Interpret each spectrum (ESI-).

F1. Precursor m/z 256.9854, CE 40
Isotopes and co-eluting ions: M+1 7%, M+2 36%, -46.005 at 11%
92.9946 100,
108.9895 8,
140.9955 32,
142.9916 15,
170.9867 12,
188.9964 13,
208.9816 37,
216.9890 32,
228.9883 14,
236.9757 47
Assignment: Mass differences fit CO to 228.9883, CH4S to 208.9816. Retention 373 s.

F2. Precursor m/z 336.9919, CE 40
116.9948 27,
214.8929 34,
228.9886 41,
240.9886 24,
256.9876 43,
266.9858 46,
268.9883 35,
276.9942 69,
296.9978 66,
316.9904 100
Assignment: Likely metal adduct ion. The spectrum may be mixed. Retention 374 s.

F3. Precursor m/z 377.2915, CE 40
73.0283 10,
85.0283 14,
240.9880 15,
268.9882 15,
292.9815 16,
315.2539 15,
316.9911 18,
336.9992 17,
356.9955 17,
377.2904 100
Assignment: Not annotated. The spectrum may be mixed. Retention 370 s.

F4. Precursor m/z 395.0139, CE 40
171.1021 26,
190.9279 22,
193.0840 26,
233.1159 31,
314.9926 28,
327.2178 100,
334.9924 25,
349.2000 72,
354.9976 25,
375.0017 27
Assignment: Unassigned. The spectrum may be mixed. Retention 376 s.

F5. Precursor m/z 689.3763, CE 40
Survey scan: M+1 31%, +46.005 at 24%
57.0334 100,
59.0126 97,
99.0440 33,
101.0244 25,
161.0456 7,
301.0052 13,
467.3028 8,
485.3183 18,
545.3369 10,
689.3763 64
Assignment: Ranked ion formulas (unconfirmed): C35H53N4O10- (score 0.10, explains 91%). Retention 366 s.

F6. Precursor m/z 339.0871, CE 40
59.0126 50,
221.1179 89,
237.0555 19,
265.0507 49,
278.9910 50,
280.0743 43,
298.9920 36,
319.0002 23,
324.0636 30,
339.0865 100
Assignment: Best ion formula, uncertain: C19H15O6-. The spectrum may be mixed. Retention 366 s.

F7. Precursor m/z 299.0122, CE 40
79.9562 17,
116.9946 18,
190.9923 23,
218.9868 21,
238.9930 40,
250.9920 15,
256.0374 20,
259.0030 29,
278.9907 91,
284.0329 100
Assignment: Likely inorganic or metal-containing ion. A better scan would help confirm this. The spectrum may be mixed. Retention 365 s.

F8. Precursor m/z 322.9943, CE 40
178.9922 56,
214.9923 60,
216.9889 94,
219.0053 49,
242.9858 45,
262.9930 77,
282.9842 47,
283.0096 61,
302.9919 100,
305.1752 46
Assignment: Likely metal adduct ion. The spectrum may be mixed. Retention 367 s.

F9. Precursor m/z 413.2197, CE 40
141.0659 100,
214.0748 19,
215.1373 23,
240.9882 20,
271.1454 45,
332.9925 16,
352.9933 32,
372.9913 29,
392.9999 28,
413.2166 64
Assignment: Best ion formula, uncertain: C22H29N4O4-. The spectrum may be mixed. Retention 375 s.

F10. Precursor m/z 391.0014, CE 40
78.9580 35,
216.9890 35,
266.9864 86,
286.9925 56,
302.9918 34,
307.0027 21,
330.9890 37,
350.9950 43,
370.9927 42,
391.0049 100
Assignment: Mass differences fit HF to 370.9927. The spectrum may be mixed. Retention 374 s.

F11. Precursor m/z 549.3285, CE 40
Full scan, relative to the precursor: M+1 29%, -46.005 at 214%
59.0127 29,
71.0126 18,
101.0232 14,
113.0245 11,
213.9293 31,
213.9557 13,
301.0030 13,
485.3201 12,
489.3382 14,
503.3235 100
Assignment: The ion is C27H49O11-. Another ion of the same compound would help confirm this. Retention 366 s.

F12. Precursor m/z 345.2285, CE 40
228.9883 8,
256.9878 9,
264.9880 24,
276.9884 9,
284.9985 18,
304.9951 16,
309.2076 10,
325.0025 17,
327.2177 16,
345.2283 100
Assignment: Likely formula C18H34O6 ([M-H]-, ion C18H33O6-). The spectrum may be mixed. Retention 376 s.

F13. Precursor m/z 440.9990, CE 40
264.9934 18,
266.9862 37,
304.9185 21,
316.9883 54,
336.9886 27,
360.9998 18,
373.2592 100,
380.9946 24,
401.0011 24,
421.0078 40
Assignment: Unknown. The spectrum may be mixed. Retention 371 s.

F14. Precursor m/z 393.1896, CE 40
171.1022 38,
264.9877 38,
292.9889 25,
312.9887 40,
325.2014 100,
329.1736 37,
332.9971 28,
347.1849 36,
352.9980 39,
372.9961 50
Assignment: No confident match or formula. The spectrum may be mixed. Retention 367 s.

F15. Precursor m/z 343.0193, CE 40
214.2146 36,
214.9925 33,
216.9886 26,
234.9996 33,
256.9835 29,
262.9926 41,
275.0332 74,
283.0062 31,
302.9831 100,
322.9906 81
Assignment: Unknown. The spectrum may be mixed. Retention 370 s.

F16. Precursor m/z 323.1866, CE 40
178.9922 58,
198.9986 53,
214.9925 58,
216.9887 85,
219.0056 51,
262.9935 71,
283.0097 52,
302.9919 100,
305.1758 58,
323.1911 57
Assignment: Best ion formula, uncertain: C18H27O5-. Another ion of the same compound would help confirm this. Some main peaks are unassigned, so the spectrum may be mixed. The spectrum may be mixed. Retention 367 s.

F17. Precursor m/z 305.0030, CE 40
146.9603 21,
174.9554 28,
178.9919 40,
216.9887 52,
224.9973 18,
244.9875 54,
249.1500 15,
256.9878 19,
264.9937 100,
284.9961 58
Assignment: Mass differences fit HF to 284.9961. The spectrum may be mixed. Retention 369 s.

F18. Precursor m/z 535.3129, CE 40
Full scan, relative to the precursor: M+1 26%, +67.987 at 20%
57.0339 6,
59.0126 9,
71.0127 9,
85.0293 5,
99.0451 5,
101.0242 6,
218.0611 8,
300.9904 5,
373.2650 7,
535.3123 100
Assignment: Best ion formula, uncertain: C26H47O11-. Retention 368 s.

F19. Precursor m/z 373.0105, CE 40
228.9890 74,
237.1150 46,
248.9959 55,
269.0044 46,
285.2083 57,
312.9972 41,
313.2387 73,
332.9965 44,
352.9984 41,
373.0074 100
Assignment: Not annotated. The spectrum may be mixed. Retention 377 s.

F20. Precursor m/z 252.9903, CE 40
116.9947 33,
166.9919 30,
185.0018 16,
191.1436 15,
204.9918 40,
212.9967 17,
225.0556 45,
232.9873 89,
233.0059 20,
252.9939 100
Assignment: Probably not a sample metabolite as such: copper adduct ion, CuC9H11O3Na-. The spectrum may be mixed. Retention 375 s.

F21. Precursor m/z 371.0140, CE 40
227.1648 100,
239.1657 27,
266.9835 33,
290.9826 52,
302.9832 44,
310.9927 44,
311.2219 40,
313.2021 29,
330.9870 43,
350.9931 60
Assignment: Unassigned. The spectrum may be mixed. Retention 375 s.

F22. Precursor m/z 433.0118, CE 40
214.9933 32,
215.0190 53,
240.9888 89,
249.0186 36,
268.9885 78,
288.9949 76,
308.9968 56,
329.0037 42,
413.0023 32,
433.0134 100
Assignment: Mass differences fit HF to 413.0023. The spectrum may be mixed. Retention 367 s.

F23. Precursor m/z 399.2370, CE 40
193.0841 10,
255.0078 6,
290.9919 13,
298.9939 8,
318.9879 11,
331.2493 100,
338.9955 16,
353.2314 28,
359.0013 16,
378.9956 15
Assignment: Best ion formula, uncertain: C19H36NaO7-. Another ion of the same compound would help confirm this. The spectrum may be mixed. Retention 376 s.

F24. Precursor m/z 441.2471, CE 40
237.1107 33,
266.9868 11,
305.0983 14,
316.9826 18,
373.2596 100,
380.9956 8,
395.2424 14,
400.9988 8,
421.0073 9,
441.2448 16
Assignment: Best ion formula, uncertain: C21H38NaO8-. Another ion of the same compound would help confirm this. The spectrum may be mixed. Retention 374 s.

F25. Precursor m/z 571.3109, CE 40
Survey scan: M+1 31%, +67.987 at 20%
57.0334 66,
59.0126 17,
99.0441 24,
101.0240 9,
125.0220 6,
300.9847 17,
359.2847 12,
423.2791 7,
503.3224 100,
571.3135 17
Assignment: Ranked ion formulas (unconfirmed): C27H48N4O5PS- (score 0.18, explains 79%). Retention 377 s.

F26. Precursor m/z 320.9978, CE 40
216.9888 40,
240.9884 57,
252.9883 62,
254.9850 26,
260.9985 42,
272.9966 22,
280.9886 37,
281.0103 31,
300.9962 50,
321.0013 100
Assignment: Likely metal adduct ion. The spectrum may be mixed. Retention 372 s.

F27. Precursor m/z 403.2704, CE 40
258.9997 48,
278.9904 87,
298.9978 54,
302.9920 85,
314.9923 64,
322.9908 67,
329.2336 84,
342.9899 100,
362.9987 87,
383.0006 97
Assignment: Best ion formula, uncertain: C21H39O7-. Another ion of the same compound would help confirm this. Some main peaks are unassigned, so the spectrum may be mixed. The spectrum may be mixed. Retention 374 s.

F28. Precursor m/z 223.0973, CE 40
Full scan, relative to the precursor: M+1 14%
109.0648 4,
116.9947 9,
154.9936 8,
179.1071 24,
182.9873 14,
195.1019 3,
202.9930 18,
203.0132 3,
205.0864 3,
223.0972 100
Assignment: The ion is C12H15O4-. Retention 368 s.

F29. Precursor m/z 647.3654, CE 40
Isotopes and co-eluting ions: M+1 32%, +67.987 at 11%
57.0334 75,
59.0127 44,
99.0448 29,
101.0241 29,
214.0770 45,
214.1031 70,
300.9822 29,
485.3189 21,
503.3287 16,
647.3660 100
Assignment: Unassigned. Retention 367 s.

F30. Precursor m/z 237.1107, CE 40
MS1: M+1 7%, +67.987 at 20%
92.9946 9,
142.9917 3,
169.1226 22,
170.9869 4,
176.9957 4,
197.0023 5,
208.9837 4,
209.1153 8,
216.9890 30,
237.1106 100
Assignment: The ion is C11H18NaO4-. Another ion of the same compound would help confirm this. Retention 373 s.

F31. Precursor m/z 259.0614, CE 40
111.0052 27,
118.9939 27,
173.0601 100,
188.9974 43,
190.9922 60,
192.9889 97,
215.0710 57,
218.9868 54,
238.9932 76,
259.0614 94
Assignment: Mass differences fit CO2 to 215.0710, C3H2O3 to 173.0601. The spectrum may be mixed. Retention 370 s.

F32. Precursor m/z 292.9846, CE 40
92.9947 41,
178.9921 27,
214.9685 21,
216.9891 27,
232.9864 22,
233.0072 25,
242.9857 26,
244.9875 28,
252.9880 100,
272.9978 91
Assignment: No confident match or formula. The spectrum may be mixed. Retention 370 s.

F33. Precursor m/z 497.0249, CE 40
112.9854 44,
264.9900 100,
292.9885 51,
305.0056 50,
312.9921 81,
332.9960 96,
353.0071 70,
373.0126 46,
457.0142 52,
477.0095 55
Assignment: Not annotated. The spectrum may be mixed. Retention 376 s.

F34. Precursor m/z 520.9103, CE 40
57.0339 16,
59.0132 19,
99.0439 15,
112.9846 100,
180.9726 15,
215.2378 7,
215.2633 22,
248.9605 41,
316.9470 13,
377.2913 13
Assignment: Likely inorganic or metal-containing ion. A better scan would help confirm this. The spectrum may be mixed. Retention 375 s.

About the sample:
Source: Triticum aestivum
Instrument: Thermo Q Exactive HF-X Orbitrap
Run details: method: negative polarity, C18; extract: 80% methanol; material: grain; strain: Zhoumai 22; sample source: wheat grains; chromatography: Reversed phase; Thermo Hypersil GOLD C18 (100 x 2.1mm, 1.9um)
Data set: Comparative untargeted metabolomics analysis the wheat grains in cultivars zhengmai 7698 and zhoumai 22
